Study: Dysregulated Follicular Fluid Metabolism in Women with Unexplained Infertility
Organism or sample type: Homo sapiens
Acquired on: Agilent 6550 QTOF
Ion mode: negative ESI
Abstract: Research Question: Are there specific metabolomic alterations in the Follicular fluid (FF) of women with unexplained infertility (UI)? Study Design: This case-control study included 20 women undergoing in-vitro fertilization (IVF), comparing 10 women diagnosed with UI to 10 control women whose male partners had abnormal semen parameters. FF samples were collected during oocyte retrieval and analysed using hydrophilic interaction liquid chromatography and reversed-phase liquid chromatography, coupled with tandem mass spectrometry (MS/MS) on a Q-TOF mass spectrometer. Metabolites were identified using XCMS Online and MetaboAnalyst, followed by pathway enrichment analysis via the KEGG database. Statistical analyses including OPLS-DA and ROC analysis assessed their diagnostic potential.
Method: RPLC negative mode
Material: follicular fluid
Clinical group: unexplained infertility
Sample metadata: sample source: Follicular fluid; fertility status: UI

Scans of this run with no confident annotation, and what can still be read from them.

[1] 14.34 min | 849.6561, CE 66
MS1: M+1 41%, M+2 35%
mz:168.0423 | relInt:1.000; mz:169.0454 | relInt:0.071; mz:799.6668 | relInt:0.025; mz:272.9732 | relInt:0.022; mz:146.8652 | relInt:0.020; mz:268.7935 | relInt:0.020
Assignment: Tentatively the lipid SM 42:1;O2 (C47H95N2O6P, [M+Cl]-).

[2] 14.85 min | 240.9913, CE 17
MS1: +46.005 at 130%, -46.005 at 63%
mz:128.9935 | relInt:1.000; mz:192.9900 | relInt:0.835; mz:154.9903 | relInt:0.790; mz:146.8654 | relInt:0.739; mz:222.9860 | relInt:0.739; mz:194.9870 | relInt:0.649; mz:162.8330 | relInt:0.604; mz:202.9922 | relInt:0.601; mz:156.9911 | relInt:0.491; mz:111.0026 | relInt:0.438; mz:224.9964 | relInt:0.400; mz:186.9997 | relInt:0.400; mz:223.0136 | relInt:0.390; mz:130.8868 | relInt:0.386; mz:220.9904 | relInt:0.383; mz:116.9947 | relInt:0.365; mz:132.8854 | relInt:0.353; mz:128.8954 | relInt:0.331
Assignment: Mass differences fit CH2O2 to 194.9870, C3H2O3 to 154.9903. No formula scored well. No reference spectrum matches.

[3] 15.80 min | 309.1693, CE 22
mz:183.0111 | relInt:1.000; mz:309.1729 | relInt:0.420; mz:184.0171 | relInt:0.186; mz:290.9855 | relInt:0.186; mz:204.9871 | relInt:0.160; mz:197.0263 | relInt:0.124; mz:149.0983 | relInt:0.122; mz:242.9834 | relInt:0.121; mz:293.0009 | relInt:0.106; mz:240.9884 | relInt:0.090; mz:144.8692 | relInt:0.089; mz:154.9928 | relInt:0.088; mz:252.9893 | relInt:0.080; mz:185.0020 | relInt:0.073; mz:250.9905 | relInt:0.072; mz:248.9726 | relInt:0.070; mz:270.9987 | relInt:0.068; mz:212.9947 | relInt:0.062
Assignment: Tentative composition C17H25O5-. Some main peaks are unassigned, so the spectrum may be mixed.

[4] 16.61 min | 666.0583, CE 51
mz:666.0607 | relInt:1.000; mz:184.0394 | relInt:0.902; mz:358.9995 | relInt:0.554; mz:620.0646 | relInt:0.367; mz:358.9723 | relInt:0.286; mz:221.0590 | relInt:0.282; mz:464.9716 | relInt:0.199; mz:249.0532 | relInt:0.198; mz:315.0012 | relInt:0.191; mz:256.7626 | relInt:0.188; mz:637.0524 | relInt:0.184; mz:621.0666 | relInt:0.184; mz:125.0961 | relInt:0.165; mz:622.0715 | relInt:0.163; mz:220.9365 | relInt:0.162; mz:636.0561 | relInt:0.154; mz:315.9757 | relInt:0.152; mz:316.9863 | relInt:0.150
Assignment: Formula candidates: C23H26NO18P2- (score 0.09, explains 87%). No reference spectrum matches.

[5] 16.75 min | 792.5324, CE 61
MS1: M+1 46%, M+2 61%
mz:279.2314 | relInt:1.000 | annotation:C18H31O2-; mz:255.2317 | relInt:0.760 | annotation:C16H31O2-; mz:281.2474 | relInt:0.577 | annotation:C18H33O2-; mz:168.0421 | relInt:0.340 | annotation:C4H11NO4P-; mz:280.2361 | relInt:0.271; mz:256.2350 | relInt:0.185; mz:224.0671 | relInt:0.083 | annotation:C7H15NO5P-; mz:282.2482 | relInt:0.081; mz:144.8682 | relInt:0.057; mz:457.9759 | relInt:0.036; mz:128.0735 | relInt:0.033; mz:282.1954 | relInt:0.029; mz:210.1121 | relInt:0.027; mz:228.1303 | relInt:0.027; mz:743.6123 | relInt:0.025; mz:350.9885 | relInt:0.024; mz:237.0294 | relInt:0.024; mz:258.7684 | relInt:0.024
Assignment: Tentative composition C41H79NO11P-. This spectrum alone may not be enough to confirm it.
